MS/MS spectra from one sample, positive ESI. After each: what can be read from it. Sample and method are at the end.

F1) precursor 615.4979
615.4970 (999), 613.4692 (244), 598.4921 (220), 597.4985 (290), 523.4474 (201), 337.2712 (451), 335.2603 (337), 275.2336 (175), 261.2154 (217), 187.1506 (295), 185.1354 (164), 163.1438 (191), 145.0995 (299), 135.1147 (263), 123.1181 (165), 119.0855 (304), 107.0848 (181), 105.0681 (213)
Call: Small ions: 163.1438 C7H19N2O2+, 119.0855 C9H11+, 107.0848 C8H11+. Retention 544 s.

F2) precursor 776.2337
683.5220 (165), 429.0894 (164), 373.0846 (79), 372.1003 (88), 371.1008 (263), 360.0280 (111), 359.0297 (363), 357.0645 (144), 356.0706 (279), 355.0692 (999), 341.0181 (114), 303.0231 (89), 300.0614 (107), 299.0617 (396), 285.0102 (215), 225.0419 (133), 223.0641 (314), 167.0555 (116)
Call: Reads as siloxane background ion. Retention 544 s.

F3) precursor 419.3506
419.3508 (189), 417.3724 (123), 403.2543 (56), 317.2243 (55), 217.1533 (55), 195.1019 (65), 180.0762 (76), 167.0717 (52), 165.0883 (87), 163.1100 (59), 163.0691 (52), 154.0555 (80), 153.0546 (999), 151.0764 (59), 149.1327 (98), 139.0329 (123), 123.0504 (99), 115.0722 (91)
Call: Peaks explained: 153.0546 C8H9O3+, 149.1327 C11H17+. Tentative composition C27H47O3+. Retention 543 s.

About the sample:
Species: Acer (maple)
Instrument: maXis
Material: maple leaves
Extract: DCM:MeOH 2:1
Method: maXis Q-TOF, C18, positive ESI
Dataset: 3DAtta texana fungus garden
